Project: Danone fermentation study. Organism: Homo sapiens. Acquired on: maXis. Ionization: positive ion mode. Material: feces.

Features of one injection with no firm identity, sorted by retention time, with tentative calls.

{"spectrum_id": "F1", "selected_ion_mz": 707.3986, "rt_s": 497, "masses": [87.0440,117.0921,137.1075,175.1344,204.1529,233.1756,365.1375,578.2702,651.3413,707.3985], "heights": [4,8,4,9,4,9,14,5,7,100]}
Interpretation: Small ions: 137.1075 C8H13N2+, 87.0440 C4H7O2+. Formula: undetermined. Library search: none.

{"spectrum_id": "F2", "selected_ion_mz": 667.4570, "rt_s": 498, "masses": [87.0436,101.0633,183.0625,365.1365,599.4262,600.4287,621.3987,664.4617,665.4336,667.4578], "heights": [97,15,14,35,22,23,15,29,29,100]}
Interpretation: Small ions: 87.0436 C4H7O2+. Formula: undetermined. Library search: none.

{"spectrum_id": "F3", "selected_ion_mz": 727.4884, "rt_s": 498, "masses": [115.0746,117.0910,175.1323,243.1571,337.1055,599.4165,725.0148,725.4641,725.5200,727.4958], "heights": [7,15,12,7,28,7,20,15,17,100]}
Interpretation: Small ions: 117.0910 C6H13O2+. Formula: undetermined. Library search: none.

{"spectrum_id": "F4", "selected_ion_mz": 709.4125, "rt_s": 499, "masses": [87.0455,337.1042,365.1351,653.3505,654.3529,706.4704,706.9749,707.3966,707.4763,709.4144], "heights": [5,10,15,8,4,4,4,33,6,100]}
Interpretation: Mass differences fit C4H8 to 653.3505. Formula: undetermined. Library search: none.

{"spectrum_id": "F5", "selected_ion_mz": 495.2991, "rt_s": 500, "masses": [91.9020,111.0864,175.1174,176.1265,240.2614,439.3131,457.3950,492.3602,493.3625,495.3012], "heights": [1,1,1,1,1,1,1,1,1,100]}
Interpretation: Ion formula C29H45NaO3P+; adduct and structure open. This ion alone may not settle the call.

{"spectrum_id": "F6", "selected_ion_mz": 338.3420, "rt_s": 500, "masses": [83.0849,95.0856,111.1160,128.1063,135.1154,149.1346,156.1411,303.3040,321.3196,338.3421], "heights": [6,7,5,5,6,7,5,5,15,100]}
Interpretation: A weak lead: FA 22:1 amide, C22H43NO, [M+H]+.

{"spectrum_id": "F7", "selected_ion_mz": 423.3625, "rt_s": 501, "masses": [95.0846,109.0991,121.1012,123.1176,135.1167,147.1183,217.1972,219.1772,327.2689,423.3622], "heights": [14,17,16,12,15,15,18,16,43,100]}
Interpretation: Ion formula C30H47O+; adduct and structure open. This scan alone may not settle the call.

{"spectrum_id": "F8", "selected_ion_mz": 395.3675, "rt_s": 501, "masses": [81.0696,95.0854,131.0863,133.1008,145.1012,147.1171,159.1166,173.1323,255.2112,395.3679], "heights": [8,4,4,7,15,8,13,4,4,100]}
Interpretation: Tentative composition C29H47+.
Candidates, with the chance of each: Ikshusterol, CCC(CCC(C)C1CCC2C3C(O)C=C4CC(O)CCC4(C)C3CCC12C)C(C)C as [M+H-2H2O]+, p=0.19 | Stigmast-4-ene-3,6-diol, CCC(CCC(C)C1CCC2C3CC(O)C4=CC(O)CCC4(C)C3CCC12C)C(C)C as [M+H-2H2O]+, p=0.04 | CCC(CCC(C)C1CCC2C3C=CC4=CC=CCC4(C)C3CCC12C)C(C)C as [M+H]+, p=0.04 | not listed, p=0.73
Peak assignments: 395.3679 precursor | 255.2112 C19H27+ | 173.1323 C13H17+ | 159.1166 C12H15+ | 147.1171 C11H15+ | 145.1012 C11H13+ | 133.1008 C10H13+ | 131.0863 C10H11+ | 95.0854 C7H11+ | 81.0696 C6H9+

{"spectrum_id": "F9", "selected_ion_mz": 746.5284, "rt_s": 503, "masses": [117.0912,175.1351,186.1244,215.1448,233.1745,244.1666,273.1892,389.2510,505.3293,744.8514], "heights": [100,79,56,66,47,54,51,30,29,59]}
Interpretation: Small ions: 117.0912 C6H13O2+. Formula: undetermined. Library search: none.

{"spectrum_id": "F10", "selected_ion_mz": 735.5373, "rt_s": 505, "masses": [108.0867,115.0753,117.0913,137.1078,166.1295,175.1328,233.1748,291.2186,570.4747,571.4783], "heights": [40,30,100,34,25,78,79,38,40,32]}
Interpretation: Small ions: 137.1078 C8H13N2+, 117.0913 C6H13O2+, 115.0753 C6H11O2+. Formula: undetermined. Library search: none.

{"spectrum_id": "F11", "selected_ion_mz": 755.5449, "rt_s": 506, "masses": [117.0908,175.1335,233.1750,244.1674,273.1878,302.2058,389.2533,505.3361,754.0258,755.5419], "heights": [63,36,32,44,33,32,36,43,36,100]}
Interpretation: Small ions: 117.0908 C6H13O2+. Formula: undetermined. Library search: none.

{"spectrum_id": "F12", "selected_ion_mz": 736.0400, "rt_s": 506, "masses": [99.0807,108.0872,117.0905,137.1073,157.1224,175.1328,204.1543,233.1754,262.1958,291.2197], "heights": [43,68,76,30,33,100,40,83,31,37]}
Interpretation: Small ions: 157.1224 C9H17O2+, 137.1073 C8H13N2+, 99.0807 C6H11O+. Formula: undetermined. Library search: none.

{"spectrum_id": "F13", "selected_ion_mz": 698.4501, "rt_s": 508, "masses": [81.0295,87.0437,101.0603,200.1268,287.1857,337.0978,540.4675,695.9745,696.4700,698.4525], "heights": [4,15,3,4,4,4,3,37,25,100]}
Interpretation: Small ions: 101.0603 C5H9O2+, 87.0437 C4H7O2+. Formula: undetermined. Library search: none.

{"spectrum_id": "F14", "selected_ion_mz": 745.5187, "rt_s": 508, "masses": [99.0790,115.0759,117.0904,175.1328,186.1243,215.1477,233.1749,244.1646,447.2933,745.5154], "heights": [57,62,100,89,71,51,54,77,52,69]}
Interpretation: Small ions: 115.0759 C6H11O2+. Formula: undetermined. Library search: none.

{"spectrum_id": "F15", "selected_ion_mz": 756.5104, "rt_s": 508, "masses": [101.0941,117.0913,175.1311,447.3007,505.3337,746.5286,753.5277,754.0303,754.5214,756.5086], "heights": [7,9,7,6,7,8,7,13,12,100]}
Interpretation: Small ions: 117.0913 C6H13O2+. Formula: undetermined. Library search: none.

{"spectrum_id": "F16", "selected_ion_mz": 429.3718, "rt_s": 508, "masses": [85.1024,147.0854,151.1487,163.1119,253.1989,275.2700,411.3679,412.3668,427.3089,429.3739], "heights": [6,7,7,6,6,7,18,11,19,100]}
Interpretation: Ion formula C29H49O2+; adduct and structure open. This scan alone may not settle the call.

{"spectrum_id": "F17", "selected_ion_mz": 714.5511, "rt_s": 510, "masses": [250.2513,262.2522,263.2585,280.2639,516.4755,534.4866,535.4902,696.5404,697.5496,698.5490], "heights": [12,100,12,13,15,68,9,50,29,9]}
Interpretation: A weak lead: HexCer 34:2;O3, C40H75NO9, [M+H]+.
Peak assignments: 697.5496 C40H75NO8+• | 696.5404 C40H74NO8+ | 534.4866 C34H64NO3+ | 280.2639 C18H34NO+ | 262.2522 C18H32N+

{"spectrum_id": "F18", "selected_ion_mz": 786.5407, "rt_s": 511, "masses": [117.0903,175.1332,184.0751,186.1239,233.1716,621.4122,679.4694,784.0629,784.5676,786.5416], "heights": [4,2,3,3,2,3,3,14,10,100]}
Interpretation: Tentative composition C46H77NO7P+. This scan alone may not settle the call.

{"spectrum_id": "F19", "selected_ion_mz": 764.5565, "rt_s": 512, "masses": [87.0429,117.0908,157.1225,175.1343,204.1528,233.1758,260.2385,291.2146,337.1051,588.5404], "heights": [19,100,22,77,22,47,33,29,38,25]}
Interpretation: A weak lead: PC 36:4, C44H80NO8P, [M+H-H2O]+. This scan alone may not settle the call.
Peak assignments: 260.2385 C18H30N+ | 233.1758 C12H25O4+ | 157.1225 C9H17O2+ | 117.0908 C6H13O2+

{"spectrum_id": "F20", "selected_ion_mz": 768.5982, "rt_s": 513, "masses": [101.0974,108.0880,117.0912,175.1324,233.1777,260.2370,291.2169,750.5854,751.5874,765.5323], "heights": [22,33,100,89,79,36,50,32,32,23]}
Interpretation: A weak lead: HexCer 38:3;O3, C44H81NO9, [M+H]+. This scan alone may not settle the call.
Peak assignments: 750.5854 C44H80NO8+ | 291.2169 C15H31O5+ | 260.2370 C18H30N+ | 233.1777 C15H23NO+• | 175.1324 C9H19O3+ | 117.0912 C6H13O2+

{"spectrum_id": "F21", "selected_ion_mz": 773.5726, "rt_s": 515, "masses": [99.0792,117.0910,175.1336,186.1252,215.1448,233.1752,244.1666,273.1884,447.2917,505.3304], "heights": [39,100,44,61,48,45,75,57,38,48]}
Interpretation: Small ions: 117.0910 C6H13O2+. Formula: undetermined. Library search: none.

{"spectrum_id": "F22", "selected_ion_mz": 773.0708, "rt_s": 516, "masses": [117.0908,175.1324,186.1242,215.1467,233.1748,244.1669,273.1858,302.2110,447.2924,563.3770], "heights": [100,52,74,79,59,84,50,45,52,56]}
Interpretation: Small ions: 117.0908 C6H13O2+. Formula: undetermined. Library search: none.

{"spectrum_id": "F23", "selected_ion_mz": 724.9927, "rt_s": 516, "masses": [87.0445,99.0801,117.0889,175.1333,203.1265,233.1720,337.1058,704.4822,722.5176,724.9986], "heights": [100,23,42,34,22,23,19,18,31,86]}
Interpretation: Small ions: 87.0445 C4H7O2+. Formula: undetermined. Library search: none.

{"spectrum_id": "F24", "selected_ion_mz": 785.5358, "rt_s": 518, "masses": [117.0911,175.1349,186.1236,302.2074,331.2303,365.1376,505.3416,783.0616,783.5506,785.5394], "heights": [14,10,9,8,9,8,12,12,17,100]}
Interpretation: Small ions: 117.0911 C6H13O2+. Formula: undetermined. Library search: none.

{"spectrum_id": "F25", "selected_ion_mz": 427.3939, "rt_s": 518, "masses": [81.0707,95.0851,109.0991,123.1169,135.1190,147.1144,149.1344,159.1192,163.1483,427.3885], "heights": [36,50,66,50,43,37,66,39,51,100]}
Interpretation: Ion formula C30H51O+; adduct and structure open.

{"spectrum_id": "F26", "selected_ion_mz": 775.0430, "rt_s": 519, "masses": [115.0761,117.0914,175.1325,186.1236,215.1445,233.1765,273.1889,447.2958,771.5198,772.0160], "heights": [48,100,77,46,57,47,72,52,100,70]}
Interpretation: Small ions: 117.0914 C6H13O2+, 115.0761 C6H11O2+. Formula: undetermined. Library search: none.

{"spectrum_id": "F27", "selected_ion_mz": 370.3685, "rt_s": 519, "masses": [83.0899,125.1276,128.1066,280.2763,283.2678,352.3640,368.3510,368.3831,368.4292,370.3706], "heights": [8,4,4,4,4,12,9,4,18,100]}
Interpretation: Formula: undetermined. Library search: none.

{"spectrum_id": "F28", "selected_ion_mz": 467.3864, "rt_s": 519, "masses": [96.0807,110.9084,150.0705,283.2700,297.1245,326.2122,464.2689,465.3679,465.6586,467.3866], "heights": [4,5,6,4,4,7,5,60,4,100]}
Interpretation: Tentative composition C30H52NaO2+. This scan alone may not settle the call.

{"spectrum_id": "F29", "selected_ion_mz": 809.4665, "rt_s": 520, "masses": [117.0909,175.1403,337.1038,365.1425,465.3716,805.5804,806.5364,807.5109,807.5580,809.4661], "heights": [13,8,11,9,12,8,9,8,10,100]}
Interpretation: Tentative composition C43H69O14+. This scan alone may not settle the call.

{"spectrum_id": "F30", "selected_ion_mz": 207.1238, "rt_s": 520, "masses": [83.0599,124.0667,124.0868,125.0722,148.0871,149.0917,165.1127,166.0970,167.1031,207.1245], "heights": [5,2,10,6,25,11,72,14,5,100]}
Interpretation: Likely formula C10H14N4O ([M+H]+, ion C10H15N4O+). This scan alone may not settle the call.
Peak assignments: 207.1245 precursor | 166.0970 C8H12N3O+ | 165.1127 C8H13N4+ | 148.0871 C8H10N3+ | 124.0868 C6H10N3+ | 83.0599 C4H7N2+

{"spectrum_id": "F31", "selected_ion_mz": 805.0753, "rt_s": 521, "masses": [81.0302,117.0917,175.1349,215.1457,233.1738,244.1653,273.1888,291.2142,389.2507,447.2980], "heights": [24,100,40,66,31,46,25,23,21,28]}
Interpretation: Small ions: 117.0917 C6H13O2+. Formula: undetermined. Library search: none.

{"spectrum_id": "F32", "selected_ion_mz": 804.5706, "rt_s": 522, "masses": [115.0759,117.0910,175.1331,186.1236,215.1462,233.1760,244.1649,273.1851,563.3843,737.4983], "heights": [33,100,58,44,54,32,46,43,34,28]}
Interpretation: Small ions: 117.0910 C6H13O2+, 115.0759 C6H11O2+. Formula: undetermined. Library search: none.

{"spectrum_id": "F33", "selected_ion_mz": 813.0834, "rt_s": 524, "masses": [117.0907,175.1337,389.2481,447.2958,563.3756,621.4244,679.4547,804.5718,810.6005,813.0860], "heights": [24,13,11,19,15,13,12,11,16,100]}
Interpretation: Formula: undetermined. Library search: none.

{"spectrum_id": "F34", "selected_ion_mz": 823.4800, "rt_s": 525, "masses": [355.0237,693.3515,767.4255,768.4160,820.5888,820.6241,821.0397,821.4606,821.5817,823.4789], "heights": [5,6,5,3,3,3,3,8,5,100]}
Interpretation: Tentative composition C42H72NaO14+. This scan alone may not settle the call.
